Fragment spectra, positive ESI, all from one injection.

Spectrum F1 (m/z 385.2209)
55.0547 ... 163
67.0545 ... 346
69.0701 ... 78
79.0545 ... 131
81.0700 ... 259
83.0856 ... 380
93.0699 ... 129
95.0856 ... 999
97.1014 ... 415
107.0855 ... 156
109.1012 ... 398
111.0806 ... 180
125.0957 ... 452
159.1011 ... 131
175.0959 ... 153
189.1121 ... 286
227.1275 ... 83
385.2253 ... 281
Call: Formula candidates: C20H33O7+, score 0.85. If C20H33O7+: fragment formulas: 227.1275 C12H19O4+, 189.1121 C9H17O4+, 175.0959 C8H15O4+, 159.1011 C8H15O3+, 111.0806 C7H11O+, 109.1012 C8H13+, 107.0855 C8H11+, 97.1014 C7H13+, 95.0856 C7H11+, 93.0699 C7H9+, 83.0856 C6H11+, 81.0700 C6H9+, 79.0545 C6H7+, 69.0701 C5H9+, 67.0545 C5H7+, 55.0547 C4H7+. tR 392 s.

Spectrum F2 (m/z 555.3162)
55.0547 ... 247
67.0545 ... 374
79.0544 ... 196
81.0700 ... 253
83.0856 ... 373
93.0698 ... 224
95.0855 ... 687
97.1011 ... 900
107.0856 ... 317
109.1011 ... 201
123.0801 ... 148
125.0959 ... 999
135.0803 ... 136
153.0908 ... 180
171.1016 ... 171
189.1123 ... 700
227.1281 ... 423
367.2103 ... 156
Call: Formula candidates: C29H47O10+, score 0.73. If C29H47O10+: fragment formulas: 367.2103 C20H31O6+, 227.1281 C12H19O4+, 189.1123 C9H17O4+, 171.1016 C9H15O3+, 153.0908 C9H13O2+, 109.1011 C8H13+, 107.0856 C8H11+, 97.1011 C7H13+, 95.0855 C7H11+, 93.0698 C7H9+, 83.0856 C6H11+, 81.0700 C6H9+, 79.0544 C6H7+, 67.0545 C5H7+, 55.0547 C4H7+. tR 394 s.

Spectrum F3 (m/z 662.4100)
67.0547 ... 276 <C5H7+>
69.0702 ... 305 <C5H9+>
81.0700 ... 401 <C6H9+>
83.0857 ... 298 <C6H11+>
93.0701 ... 322 <C7H9+>
97.1013 ... 789 <C7H13+>
107.0856 ... 534 <C8H11+>
121.1013 ... 358
125.0961 ... 905
135.0806 ... 282
139.1118 ... 428 <C9H15O+>
189.1117 ... 527 <C9H17O4+>
203.1284 ... 349 <C10H19O4+>
217.1438 ... 357 <C11H21O4+>
227.1282 ... 999 <C12H19O4+>
241.1436 ... 524 <C13H21O4+>
411.2367 ... 481 <C22H35O7+>
457.2792 ... 320 <C24H41O8+>
Call: Ion formula probably C33H60NO12+. tR 399 s.

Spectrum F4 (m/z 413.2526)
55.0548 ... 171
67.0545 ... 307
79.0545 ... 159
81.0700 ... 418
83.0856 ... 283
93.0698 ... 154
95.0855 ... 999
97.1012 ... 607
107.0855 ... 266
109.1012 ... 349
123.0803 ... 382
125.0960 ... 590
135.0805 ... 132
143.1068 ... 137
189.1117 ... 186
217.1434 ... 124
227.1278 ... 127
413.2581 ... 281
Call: Formula candidates: C22H37O7+, score 0.85. If C22H37O7+: peaks explained: 227.1278 C12H19O4+, 217.1434 C11H21O4+, 189.1117 C9H17O4+, 143.1068 C8H15O2+, 109.1012 C8H13+, 107.0855 C8H11+, 97.1012 C7H13+, 95.0855 C7H11+, 93.0698 C7H9+, 83.0856 C6H11+, 81.0700 C6H9+, 79.0545 C6H7+, 67.0545 C5H7+, 55.0548 C4H7+. tR 405 s.

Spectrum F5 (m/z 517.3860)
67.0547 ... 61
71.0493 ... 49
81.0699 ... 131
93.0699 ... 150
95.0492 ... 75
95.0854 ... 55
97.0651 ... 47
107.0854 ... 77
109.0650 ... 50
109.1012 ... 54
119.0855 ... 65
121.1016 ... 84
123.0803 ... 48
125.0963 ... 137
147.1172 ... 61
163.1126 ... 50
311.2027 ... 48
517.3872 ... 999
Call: Small ions: 147.1172 C11H15+, 119.0855 C9H11+, 109.1012 C8H13+, 109.0650 C7H9O+, 107.0854 C8H11+, 97.0651 C6H9O+, 95.0854 C7H11+, 95.0492 C6H7O+, 93.0699 C7H9+, 81.0699 C6H9+, 71.0493 C4H7O+, 67.0547 C5H7+. tR 406 s.

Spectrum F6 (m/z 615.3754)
67.0545 ... 447 <C5H7+>
79.0544 ... 133 <C6H7+>
81.0700 ... 208 <C6H9+>
83.0857 ... 263 <C6H11+>
85.0654 ... 196 <C5H9O+>
93.0699 ... 211 <C7H9+>
97.1011 ... 658 <C7H13+>
107.0855 ... 452 <C8H11+>
109.1011 ... 574 <C8H13+>
119.0855 ... 132 <C9H11+>
121.1005 ... 187
125.0962 ... 999
153.0912 ... 229 <C9H13O2+>
171.1012 ... 134 <C9H15O3+>
183.1380 ... 261 <C11H19O2+>
189.1120 ... 684 <C9H17O4+>
227.1277 ... 935 <C12H19O4+>
427.2699 ... 241 <C23H39O7+ loss of C9H16O4>
Call: Ion formula probably C32H55O11+. Another ion of the same compound would help confirm this. tR 408 s.

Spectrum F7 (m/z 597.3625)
55.0547 ... 221 <C4H7+>
67.0546 ... 269 <C5H7+>
69.0701 ... 205 <C5H9+>
81.0701 ... 227 <C6H9+>
83.0858 ... 267 <C6H11+>
93.0698 ... 200 <C7H9+>
95.0853 ... 190 <C7H11+>
97.1011 ... 634 <C7H13+>
107.0853 ... 410 <C8H11+>
109.1012 ... 300 <C8H13+>
119.0858 ... 187 <C9H11+>
125.0961 ... 999
135.0805 ... 177
153.0911 ... 248 <C9H13O2+>
183.1375 ... 485 <C11H19O2+>
189.1123 ... 331 <C9H17O4+>
217.1439 ... 180 <C11H21O4+>
227.1275 ... 378 <C12H19O4+>
Call: Ion formula probably C32H53O10+. This spectrum alone may not be enough to confirm it. tR 409 s.

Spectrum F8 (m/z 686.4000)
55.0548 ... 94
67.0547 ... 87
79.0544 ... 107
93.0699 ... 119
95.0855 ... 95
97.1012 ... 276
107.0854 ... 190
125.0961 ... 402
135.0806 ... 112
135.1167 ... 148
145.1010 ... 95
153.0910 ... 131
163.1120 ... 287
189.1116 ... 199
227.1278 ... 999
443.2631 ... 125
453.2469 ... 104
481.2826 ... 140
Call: Small ions: 163.1120 C11H15O+, 153.0910 C9H13O2+, 145.1010 C11H13+, 135.1167 C10H15+, 107.0854 C8H11+, 97.1012 C7H13+, 95.0855 C7H11+, 93.0699 C7H9+, 79.0544 C6H7+. Formula candidates: C37H56N3O9+, score 0.23. tR 411 s.

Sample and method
Organism: Homo sapiens
Mass spectrometer: Q Exactive
Material: stool
Treatment: sleep restriction/sleep loss
Time: visit 2
Method: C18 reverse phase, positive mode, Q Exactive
Extract: ethanol-water (9:1)
Study: ONR Primary - Stool
Tags: metabolomics, GNPS, Humans, Sleep
Accession: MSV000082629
